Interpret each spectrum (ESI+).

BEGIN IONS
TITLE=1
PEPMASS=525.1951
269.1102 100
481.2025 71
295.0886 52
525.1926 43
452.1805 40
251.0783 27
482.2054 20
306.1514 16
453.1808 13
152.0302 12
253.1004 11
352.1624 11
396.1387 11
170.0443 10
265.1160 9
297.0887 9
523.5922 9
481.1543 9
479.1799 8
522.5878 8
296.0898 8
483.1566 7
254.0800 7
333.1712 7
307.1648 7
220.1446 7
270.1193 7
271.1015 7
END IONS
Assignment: Tentative composition C24H30N4NaO8+. This ion alone may not settle the call. Estimated probability 0.63. It comes off at 11.0 min.
Peak formulas, by exact mass: 525.1926 precursor | 481.2025 C23H30N4NaO6+ (loss of CO2) | 481.1543 C23H26N2NaO8+ (loss of CH4N2) | 452.1805 C24H26N3O6+ (loss of H4NNaO2) | 270.1193 C13H17N3NaO2+ | 269.1102 C10H18N2NaO5+ | 254.0800 C15H12NO3+ | 251.0783 C13H12N2NaO2+ | 220.1446 C12H18N3O+ | 170.0443 C7H8NO4+

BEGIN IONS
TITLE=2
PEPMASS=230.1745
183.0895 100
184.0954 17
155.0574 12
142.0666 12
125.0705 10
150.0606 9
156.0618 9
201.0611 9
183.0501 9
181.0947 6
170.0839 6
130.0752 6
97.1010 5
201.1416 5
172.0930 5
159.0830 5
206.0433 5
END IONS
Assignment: The ion is C12H24NO3+. Much of the strong signal is not assigned to this ion. It comes off at 8.3 min.

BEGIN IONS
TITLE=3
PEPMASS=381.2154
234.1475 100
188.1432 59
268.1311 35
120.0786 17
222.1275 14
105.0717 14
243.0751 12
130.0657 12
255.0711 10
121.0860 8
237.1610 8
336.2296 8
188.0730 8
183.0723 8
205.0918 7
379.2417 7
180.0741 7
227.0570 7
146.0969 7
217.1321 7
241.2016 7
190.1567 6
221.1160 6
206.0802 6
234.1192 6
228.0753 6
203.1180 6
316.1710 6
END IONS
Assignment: Tentative composition C23H29N2O3+. This scan alone may not settle the call. Estimated probability 0.72. It comes off at 8.0 min.
Peak formulas, by exact mass: 268.1311 C17H18NO2+ | 243.0751 C13H11N2O3+ | 234.1475 C14H20NO2+ | 222.1275 C16H16N+ | 221.1160 C13H17O3+ | 217.1321 C13H17N2O+ | 206.0802 C11H12NO3+ | 203.1180 C12H15N2O+ | 188.1432 C13H18N+ | 146.0969 C10H12N+ | 121.0860 C5H13O3+

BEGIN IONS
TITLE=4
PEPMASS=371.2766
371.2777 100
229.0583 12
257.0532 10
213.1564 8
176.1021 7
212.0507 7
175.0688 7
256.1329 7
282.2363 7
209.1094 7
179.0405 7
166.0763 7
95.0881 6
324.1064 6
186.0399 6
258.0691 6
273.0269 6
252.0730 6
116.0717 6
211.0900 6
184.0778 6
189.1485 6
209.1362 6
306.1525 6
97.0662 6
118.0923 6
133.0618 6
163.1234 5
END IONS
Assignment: Tentative composition C19H40NaO5+. This ion alone may not settle the call. It comes off at 9.0 min.

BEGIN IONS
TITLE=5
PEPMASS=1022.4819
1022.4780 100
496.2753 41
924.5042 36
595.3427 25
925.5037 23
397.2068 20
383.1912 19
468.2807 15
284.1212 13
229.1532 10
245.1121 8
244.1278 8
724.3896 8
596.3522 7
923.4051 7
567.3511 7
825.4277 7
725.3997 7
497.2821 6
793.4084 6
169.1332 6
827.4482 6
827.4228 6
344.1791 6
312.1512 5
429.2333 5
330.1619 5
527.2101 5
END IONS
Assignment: Losses from the precursor: H3PO4 to 924.5042. Small ions: 169.1332 C9H17N2O+. It comes off at 6.8 min.

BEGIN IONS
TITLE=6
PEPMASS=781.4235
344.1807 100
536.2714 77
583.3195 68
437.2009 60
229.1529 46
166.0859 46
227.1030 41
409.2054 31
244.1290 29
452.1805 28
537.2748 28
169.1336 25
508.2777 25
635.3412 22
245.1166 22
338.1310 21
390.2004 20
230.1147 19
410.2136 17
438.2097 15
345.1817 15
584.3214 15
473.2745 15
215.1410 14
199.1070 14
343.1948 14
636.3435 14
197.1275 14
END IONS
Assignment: Small ions: 169.1336 C9H17N2O+. It comes off at 6.3 min.

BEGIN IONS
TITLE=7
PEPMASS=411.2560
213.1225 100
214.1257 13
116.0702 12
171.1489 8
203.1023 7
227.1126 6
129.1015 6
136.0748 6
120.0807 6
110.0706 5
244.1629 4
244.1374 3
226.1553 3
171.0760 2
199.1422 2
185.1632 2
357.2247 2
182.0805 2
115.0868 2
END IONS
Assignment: [M+H]+ of C20H34N4O5; probably CC(C)C(N)C(=O)NC(C(=O)N1CCCC1C(=O)N1CCCC1C(=O)O)C(C)C or a near isomer. Likely class: Polypeptides. Estimated probability 0.74. It comes off at 3.7 min.
Peak formulas, by exact mass: 227.1126 C9H15N4O3+ | 213.1225 C10H17N2O3+ | 203.1023 C8H15N2O4+ | 171.1489 C9H19N2O+ | 136.0748 C8H10NO+ | 129.1015 C6H13N2O+ | 120.0807 C8H10N+ | 116.0702 C5H10NO2+ | 110.0706 C5H8N3+
Ranked candidates for C20H34N4O5 [M+H]+: CC(C)C(N)C(=O)NC(C(=O)N1CCCC1C(=O)N1CCCC1C(=O)O)C(C)C 0.74 | other 0.26

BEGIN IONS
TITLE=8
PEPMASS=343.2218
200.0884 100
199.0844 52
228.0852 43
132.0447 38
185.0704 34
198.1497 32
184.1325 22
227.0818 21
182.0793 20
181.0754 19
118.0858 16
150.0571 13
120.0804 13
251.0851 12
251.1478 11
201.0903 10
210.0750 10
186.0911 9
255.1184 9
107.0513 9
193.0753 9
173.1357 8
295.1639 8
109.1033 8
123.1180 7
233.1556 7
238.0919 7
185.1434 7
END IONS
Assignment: Small ions: 120.0804 C8H10N+, 118.0858 C5H12NO2+. It comes off at 7.5 min.

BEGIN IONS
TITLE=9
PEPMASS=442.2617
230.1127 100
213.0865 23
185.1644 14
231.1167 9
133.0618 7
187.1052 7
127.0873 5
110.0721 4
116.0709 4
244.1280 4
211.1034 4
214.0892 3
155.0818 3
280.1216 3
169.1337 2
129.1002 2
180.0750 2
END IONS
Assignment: Ion C20H36N5O6+, likely [M+H]+ of C20H35N5O6; structure open. Estimated probability 0.76. It comes off at 3.2 min.
Peak formulas, by exact mass: 230.1127 C9H16N3O4+ | 213.0865 C9H13N2O4+ | 185.1644 C10H21N2O+
Ranked candidates for C20H35N5O6 [M+H]+: CCC(C)C(N)C(=O)NC(C(=O)N1CCCC1C(=O)NC(CC(N)=O)C(=O)O)C(C)C (in silico) 0.10 | CC(C)CC(N)C(=O)NC(C(=O)N1CCCC1C(=O)NC(CC(N)=O)C(=O)O)C(C)C (in silico) 0.05 | other 0.85

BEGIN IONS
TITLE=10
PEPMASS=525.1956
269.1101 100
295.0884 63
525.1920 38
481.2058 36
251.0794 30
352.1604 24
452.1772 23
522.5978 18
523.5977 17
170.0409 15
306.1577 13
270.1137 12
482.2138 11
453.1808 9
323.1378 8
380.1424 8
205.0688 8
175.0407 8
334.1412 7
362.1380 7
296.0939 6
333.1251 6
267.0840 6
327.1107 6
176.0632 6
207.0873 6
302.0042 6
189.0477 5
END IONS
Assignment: Tentative composition C24H30N4NaO8+. This ion alone may not settle the call. Estimated probability 0.58. It comes off at 11.6 min.
Peak formulas, by exact mass: 525.1920 precursor | 481.2058 C23H30N4NaO6+ (loss of CO2) | 362.1380 C22H20NO4+ | 352.1604 C18H23N3NaO3+ | 269.1101 C10H18N2NaO5+ | 189.0477 C4H10N2NaO5+ | 176.0632 C3H11N3NaO4+

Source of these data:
Organism or sample type: Staphylococcus aureus
Mass spectrometer: maXis
This injection: strain: JE2; method: C18 reversed phase, ESI positive, maXis Q-TOF; treatment: monoculture; setting: anaerobic culture; medium: BHI liquid medium; material: culture supernatant XAD16 extract
Dataset: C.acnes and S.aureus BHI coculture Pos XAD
